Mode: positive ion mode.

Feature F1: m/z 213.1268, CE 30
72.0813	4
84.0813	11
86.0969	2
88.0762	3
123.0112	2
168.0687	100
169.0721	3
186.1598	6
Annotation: Precursor loses C2H7N to 168.0687.

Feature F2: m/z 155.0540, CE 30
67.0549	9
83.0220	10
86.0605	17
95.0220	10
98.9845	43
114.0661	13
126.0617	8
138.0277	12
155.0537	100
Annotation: Best ion formula, uncertain: C3H8N4NaO2+. This spectrum alone may not be enough to confirm it.

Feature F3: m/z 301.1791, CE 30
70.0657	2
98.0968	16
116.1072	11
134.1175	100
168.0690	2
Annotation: Small ions: 134.1175 C6H16NO2+, 116.1072 C6H14NO+, 98.0968 C6H12N+.

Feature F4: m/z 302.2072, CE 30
72.0813	73	C4H10N+
86.0969	100	C5H12N+
91.1288	5
109.8433	5
133.1494	5
134.1175	6	C6H16NO2+
135.1205	7
185.1646	83	C10H21N2O+
189.1231	7	C8H17N2O3+
203.1387	5	C9H19N2O3+ (loss of C5H9NO)
206.2177	6
213.1594	50	C11H21N2O2+ (loss of C3H7NO2)
Annotation: [M+H]+ of C14H27N3O4; a weak lead is Ile-Val-Ala, CCC(C)C(N)C(=O)NC(C(=O)NC(C)C(=O)O)C(C)C or something close to it. Class: Polypeptides. (p = 0.51).
Possible structures for C14H27N3O4 [M+H]+ (probability): Ile-Val-Ala, CCC(C)C(N)C(=O)NC(C(=O)NC(C)C(=O)O)C(C)C, p=24%; Val-Ile-Ala, CCC(C)C(NC(=O)C(N)C(C)C)C(=O)NC(C)C(=O)O, p=4%; Leu-Val-Ala, CC(C)CC(N)C(=O)NC(C(=O)NC(C)C(=O)O)C(C)C, p=3%; other, p=69%

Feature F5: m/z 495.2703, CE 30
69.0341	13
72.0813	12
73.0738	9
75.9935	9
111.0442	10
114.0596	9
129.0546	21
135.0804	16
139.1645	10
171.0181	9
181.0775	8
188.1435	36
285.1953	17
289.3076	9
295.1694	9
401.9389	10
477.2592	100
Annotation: Small ions: 135.0804 C9H11O+, 129.0546 C6H9O3+, 111.0442 C6H7O2+, 72.0813 C4H10N+, 69.0341 C4H5O+.

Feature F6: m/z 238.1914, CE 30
60.0424	3
72.0814	65	C4H10N+
87.9008	3
91.9468	3
99.0046	3
106.0652	6	C7H8N+
150.0913	43	C9H12NO+ (loss of C4H12N2)
152.0563	4
160.1119	15	C11H14N+ (loss of C2H10N2O)
162.0907	3
167.1178	28	C9H15N2O+ (loss of C4H9N)
180.0733	3
204.1382	55
215.0092	5
221.1645	36	C13H21N2O+ (loss of NH3)
238.1911	100	precursor
Annotation: Likely formula C13H23N3O ([M+H]+, ion C13H24N3O+). (p = 0.77).

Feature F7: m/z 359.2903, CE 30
69.0704	3
70.0657	50	C4H8N+
97.0766	3
113.0711	2
115.0868	100	C5H11N2O+
116.0708	14	C5H10NO2+
133.0972	3
141.0656	4
305.2581	2
323.2690	10
341.2797	29
359.2900	32	precursor
Annotation: [M+H]+ of C19H38N2O4; probably 3-hydroxytetradecanoyl ornithine, CCCCCCCCCCCC(O)CC(=O)NC(CCCN)C(=O)O or a near isomer. Class: Carboxylic acids and derivatives. (p = 0.83).
Possible structures for C19H38N2O4 [M+H]+ (probability): 3-hydroxytetradecanoyl ornithine, CCCCCCCCCCCC(O)CC(=O)NC(CCCN)C(=O)O, p=83%; other, p=17%

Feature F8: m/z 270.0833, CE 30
64.0059	2	C3N2+•
69.9917	2	C2NO2+
112.0506	3	C4H6N3O+
137.0456	4
149.0455	3
153.1181	2
156.0513	3
163.0613	3
179.0564	4	C7H7N4O2+ (loss of C2H5NO3)
180.0515	6	C6H6N5O2+ (loss of C3H6O3)
184.0708	3
191.0561	8	C8H7N4O2+ (loss of CH5NO3)
194.0669	2	C7H8N5O2+ (loss of C2H4O3)
209.0671	4	C8H9N4O3+ (loss of CH3NO2)
210.0621	4	C7H8N5O3+ (loss of C2H4O2)
222.0619	8	C8H8N5O3+ (loss of CH4O2)
234.9919	2
241.1211	2
252.0730	9	C9H10N5O4+ (loss of H2O)
270.0830	100	precursor
Annotation: Likely formula C9H11N5O5 ([M+H]+, ion C9H12N5O5+). (p = 0.79).

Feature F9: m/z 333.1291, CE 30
50.0000	6
51.0512	6
68.0500	15	C4H6N+
80.0300	6
80.9979	7	C4HO2+
81.0339	15	C5H5O+
84.0448	19	C4H6NO+
96.0448	56	C5H6NO+
98.0603	11	C5H8NO+
126.0550	48	C6H8NO2+
138.0549	45	C7H8NO2+
144.0654	18	C6H10NO3+
168.0653	23	C8H10NO3+
186.0759	100	C8H12NO4+
204.0863	18	C8H14NO5+
209.2018	10
260.0396	6
315.1179	25
333.1299	14	precursor
Annotation: Best ion formula, uncertain: C13H21N2O8+. (p = 0.59).

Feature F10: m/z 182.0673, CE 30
126.0775	8
137.0457	3
154.0722	100	C5H8N5O+ (loss of CO)
182.0671	72	precursor
Annotation: Likely formula C6H7N5O2 ([M+H]+, ion C6H8N5O2+). (p = 0.87).
Possible structures for C6H7N5O2 [M+H]+ (probability): 2-amino-4a,5,7,8-tetrahydropteridine-4,6-dione, NC1=NC(=O)C2NC(=O)CNC2=N1, p=17%; Nc1ncnc(NC=O)c1NC=O (in silico), p=5%; Nc1nc(=O)c2c(c(=O)[nH]1)NCN2, p=4%; 2-amino-9-methyl-1,7-dihydropurine-6,8-dione, Cn1c(=O)[nH]c2c(=O)[nH]c(N)nc21, p=3%; other, p=71%

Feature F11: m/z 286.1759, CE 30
70.0658	100	C4H8N+
72.0814	7	C4H10N+
120.9968	2
136.0618	21	C4H10NO4+
137.0588	3
137.0650	4
138.0621	3
138.0685	4
169.1334	57	C9H17N2O+
189.1234	6	C8H17N2O3+ (loss of C5H7NO)
197.1285	35	C10H17N2O2+ (loss of C3H7NO2)
209.1981	2
209.2073	2
268.0927	4
286.1755	15	precursor
Annotation: [M+H]+ of C13H23N3O4; a weak lead is Pro-Val-Ala, CC(NC(=O)C(NC(=O)C1CCCN1)C(C)C)C(=O)O or something close to it. Class: Carboxylic acids and derivatives. (p = 0.67).
Possible structures for C13H23N3O4 [M+H]+ (probability): Pro-Val-Ala, CC(NC(=O)C(NC(=O)C1CCCN1)C(C)C)C(=O)O, p=67%; other, p=33%

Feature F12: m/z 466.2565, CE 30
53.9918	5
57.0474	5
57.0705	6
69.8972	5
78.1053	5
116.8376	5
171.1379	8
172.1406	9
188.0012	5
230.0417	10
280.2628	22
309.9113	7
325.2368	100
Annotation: Best ion formula, uncertain: C21H41NO8P+.

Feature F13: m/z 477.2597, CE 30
69.0341	24	C4H5O+
72.0813	10	C4H10N+
81.0339	8	C5H5O+
83.0496	17	C5H7O+
83.0523	5
85.0289	8	C4H5O2+
90.0843	5
107.0857	35	C8H11+
111.0442	18	C6H7O2+
119.0855	16	C9H11+
129.0547	23	C6H9O3+
134.0964	100	C9H12N+
135.0804	98	C9H11O+
151.1229	13	C9H15N2+
161.1073	9	C10H13N2+
175.0599	8	C7H11O5+
179.1179	15	C10H15N2O+
180.1024	5	C10H14NO2+
188.1434	14	C13H18N+
221.9910	5
253.1007	5
285.1961	12	C18H25N2O+
291.0674	5
291.1241	5	C16H19O5+
309.1324	13
309.8241	6
459.2474	19
477.2594	77	precursor
Annotation: Best ion formula, uncertain: C25H37N2O7+. (p = 0.53).

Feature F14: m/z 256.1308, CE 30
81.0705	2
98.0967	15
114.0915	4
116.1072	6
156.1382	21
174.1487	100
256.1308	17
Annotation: Small ions: 116.1072 C6H14NO+, 98.0967 C6H12N+.

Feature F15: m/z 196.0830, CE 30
140.0567	3
168.0878	100	C6H10N5O+ (loss of CO)
178.0723	6	C7H8N5O+ (loss of H2O)
196.0827	14	precursor
Annotation: Likely formula C7H9N5O2 ([M+H]+, ion C7H10N5O2+). (p = 0.87).

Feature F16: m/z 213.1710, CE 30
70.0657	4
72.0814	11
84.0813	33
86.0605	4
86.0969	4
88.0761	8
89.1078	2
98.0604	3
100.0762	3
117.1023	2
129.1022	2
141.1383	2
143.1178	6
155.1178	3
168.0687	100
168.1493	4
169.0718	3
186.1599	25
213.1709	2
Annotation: Precursor loses HCN to 186.1599. Small ions: 143.1178 C7H15N2O+, 88.0761 C4H10NO+, 84.0813 C5H10N+, 72.0814 C4H10N+. Commonly read as 84.0813 (lysine or pipecolate immonium), though other structures fit.

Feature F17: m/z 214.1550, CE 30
70.0657	16	C4H8N+
72.0814	4	C4H10N+
84.0813	26	C5H10N+
86.0605	84	C4H8NO+
88.0761	6	C4H10NO+
89.1077	8	C4H13N2+
95.0494	7	C6H7O+
98.0604	41	C5H8NO+
100.0760	37	C5H10NO+
110.0968	7	C7H12N+
117.1023	9	C5H13N2O+ (loss of C5H7NO)
129.1022	21	C6H13N2O+ (loss of C4H7NO)
141.0005	17
143.1178	71	C7H15N2O+ (loss of C3H5NO)
158.0267	6
185.1283	24	C9H17N2O2+ (loss of CH3N)
214.1546	100	precursor
Annotation: Likely formula C10H19N3O2 ([M+H]+, ion C10H20N3O2+). Class: Carboxylic acids and derivatives. (p = 0.75).

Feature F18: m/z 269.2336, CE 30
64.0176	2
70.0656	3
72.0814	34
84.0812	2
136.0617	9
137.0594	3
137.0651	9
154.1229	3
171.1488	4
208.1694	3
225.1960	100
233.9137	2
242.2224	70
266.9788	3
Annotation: Precursor loses HCN to 242.2224. Small ions: 72.0814 C4H10N+.

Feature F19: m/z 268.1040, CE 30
136.0617	100	C5H6N5+
268.1038	18	precursor
Annotation: [M+H]+ of C10H13N5O4; a weak lead is Adenosine, Nc1ncnc2c1ncn2C1OC(CO)C(O)C1O or something close to it. (p = 0.57).
Possible structures for C10H13N5O4 [M+H]+ (probability): Adenosine, Nc1ncnc2c1ncn2C1OC(CO)C(O)C1O, p=31%; 2-(6-aminopurin-9-yl)oxane-3,4,5-triol, Nc1ncnc2c1ncn2C1OCC(O)C(O)C1O, p=8%; other, p=61%
